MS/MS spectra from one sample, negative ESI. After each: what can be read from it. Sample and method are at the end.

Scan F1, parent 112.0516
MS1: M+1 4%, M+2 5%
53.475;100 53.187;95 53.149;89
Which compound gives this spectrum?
Ion formula C4H6N3O-; adduct and structure open. This scan alone may not settle the call. Much of the strong signal is not assigned to this ion. RT 410 s. CE 40.

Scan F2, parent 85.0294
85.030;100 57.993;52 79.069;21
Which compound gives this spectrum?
Ion formula C4H5O2-; adduct and structure open. Possibly formed in the source. The spectrum may be mixed. RT 418 s. CE 10.

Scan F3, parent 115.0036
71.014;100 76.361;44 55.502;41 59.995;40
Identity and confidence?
Ion formula C4H3O4-; adduct and structure open. This scan alone may not settle the call. The spectrum may be mixed. RT 436 s. CE 10.

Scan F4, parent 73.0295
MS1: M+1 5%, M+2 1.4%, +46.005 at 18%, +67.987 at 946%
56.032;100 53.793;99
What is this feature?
Best ion formula, uncertain: C3H5O2-. This scan alone may not settle the call. Much of the strong signal is not assigned to this ion. RT 427 s. CE 20.

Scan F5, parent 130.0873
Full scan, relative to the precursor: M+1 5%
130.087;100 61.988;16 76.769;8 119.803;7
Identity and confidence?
Best ion formula, uncertain: C6H12NO2-. This scan alone may not settle the call. RT 417 s. CE 20.

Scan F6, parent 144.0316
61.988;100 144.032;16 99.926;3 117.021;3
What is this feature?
Best ion formula, uncertain: C6H2N5-. Much of the strong signal is not assigned to this ion. The spectrum may be mixed. RT 402 s. CE 40.

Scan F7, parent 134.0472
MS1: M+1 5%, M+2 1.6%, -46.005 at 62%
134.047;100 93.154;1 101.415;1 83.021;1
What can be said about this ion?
Ion formula C5H4N5-; adduct and structure open. This scan alone may not settle the call. RT 399 s. CE 10.

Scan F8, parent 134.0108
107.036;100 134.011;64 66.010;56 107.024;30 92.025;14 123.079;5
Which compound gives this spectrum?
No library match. No formula scored well. The spectrum may be mixed. RT 426 s. CE 40.

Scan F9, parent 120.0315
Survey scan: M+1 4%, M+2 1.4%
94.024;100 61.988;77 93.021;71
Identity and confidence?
Ion formula C4H2N5-; adduct and structure open. This scan alone may not settle the call. Much of the strong signal is not assigned to this ion. RT 414 s. CE 40.

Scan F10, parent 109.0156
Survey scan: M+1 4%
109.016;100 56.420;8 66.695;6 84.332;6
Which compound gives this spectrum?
Best ion formula, uncertain: C3HN4O-. This scan alone may not settle the call. RT 413 s. CE 40.

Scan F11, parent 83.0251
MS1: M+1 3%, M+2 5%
83.025;100(C3H3N2O- precursor) 68.002;6(C2N2O-•) 56.911;1
What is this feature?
Likely formula C3H4N2O ([M-H]-, ion C3H3N2O-). This scan alone may not settle the call. RT 407 s. CE 40.

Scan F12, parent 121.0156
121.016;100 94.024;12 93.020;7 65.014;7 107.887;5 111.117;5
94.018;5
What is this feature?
Best ion formula, uncertain: C4HN4O-. The spectrum may be mixed. RT 454 s. CE 40.

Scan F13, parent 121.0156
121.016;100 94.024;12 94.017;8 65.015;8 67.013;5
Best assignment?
Best ion formula, uncertain: C4HN4O-. This scan alone may not settle the call. The spectrum may be mixed. RT 415 s. CE 40.

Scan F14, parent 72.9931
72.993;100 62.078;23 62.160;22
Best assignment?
Ion formula C2HO3-; adduct and structure open. This ion alone may not settle the call. The spectrum may be mixed. RT 450 s. CE 30.

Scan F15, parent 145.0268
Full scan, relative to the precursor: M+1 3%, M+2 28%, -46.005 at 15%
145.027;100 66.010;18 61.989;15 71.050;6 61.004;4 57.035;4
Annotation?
Best ion formula, uncertain: C5HN6-. This scan alone may not settle the call. RT 445 s. CE 40.

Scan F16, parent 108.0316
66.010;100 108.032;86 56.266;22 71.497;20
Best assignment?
Likely formula C3H3N5 ([M-H]-, ion C3H2N5-). This scan alone may not settle the call. RT 420 s. CE 40.

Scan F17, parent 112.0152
68.002;100(C2N2O-•) 112.016;63(C3H2N3O2- precursor) 63.963;11 51.011;10 67.058;10
What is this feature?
Likely formula C3H3N3O2 ([M-H]-, ion C3H2N3O2-). The spectrum may be mixed. RT 412 s. CE 40.
Ranked candidates for C3H3N3O2 [M-H]-: Nitroimidazole, O=[N+]([O-])c1ncc[nH]1 0.26; 5-nitro-1H-imidazole, O=[N+]([O-])c1cnc[nH]1 0.05; none of these 0.69

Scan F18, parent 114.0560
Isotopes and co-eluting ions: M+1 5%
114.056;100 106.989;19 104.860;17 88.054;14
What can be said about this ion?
Best ion formula, uncertain: C5H8NO2-. RT 404 s. CE 40.

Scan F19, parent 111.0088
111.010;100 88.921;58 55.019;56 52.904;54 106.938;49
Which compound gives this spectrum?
Likely formula C5H4O3 ([M-H]-, ion C5H3O3-). The spectrum may be mixed. RT 395 s. CE 30.

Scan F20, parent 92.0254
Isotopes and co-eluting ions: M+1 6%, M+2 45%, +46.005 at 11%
92.025;100(C4H2N3- precursor) 66.010;48 65.015;38(C3HN2- loss of HCN) 86.810;10
What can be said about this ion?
Likely formula C4H3N3 ([M-H]-, ion C4H2N3-). RT 412 s. CE 40.

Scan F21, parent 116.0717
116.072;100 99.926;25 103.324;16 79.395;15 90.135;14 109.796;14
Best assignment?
Best ion formula, uncertain: C5H10NO2-. This scan alone may not settle the call. The spectrum may be mixed. RT 424 s. CE 30.

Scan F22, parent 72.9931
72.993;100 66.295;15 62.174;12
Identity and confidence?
Ion formula C2HO3-; adduct and structure open. This ion alone may not settle the call. The spectrum may be mixed. RT 412 s. CE 30.

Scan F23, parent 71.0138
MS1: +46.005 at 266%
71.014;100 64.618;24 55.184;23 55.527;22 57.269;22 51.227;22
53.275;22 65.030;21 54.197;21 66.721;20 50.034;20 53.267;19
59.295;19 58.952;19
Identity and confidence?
Best ion formula, uncertain: C3H3O2-. Much of the strong signal is not assigned to this ion. RT 412 s. CE 30.

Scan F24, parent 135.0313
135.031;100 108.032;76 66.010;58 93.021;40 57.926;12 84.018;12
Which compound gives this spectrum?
Ion formula C5H3N4O-; adduct and structure open. The spectrum may be mixed. RT 393 s. CE 10.

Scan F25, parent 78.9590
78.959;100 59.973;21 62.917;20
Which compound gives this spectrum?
Ion formula O3P-; adduct and structure open. Possibly formed in the source. The spectrum may be mixed. RT 408 s. CE 30.

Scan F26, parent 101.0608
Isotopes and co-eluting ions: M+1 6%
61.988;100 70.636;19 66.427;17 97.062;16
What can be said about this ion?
Best ion formula, uncertain: C5H9O2-. This scan alone may not settle the call. Much of the strong signal is not assigned to this ion. RT 408 s. CE 50.

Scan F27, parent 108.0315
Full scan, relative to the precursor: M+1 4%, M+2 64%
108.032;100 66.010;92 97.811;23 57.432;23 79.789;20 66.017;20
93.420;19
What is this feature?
Tentatively 1,2-dicyanoguanidine, N#CN=C(N)NC#N (C3H3N5, [M-H]-). RT 395 s. CE 40.

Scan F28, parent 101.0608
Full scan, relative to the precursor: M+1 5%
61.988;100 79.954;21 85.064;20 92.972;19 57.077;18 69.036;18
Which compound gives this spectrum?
Best ion formula, uncertain: C5H9O2-. Much of the strong signal is not assigned to this ion. RT 402 s. CE 50.

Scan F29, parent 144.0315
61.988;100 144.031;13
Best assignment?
Best ion formula, uncertain: C6H2N5-. Much of the strong signal is not assigned to this ion. The spectrum may be mixed. RT 435 s. CE 40.

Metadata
Mass spectrometer: Thermo Orbitrap Exploris 120
Sample metadata: method: QC scan range m/z 70-160; run type: pooled QC; material: Colon; chromatography: HILIC; Atlantis Premier BEH Z-HILIC Column (2.1 × 100 mm, 1.7 μm)
Study: Untargeted metabolomics of the colon tissues from TIGARf/f mice and TIGARf/fVil1-Cre mice
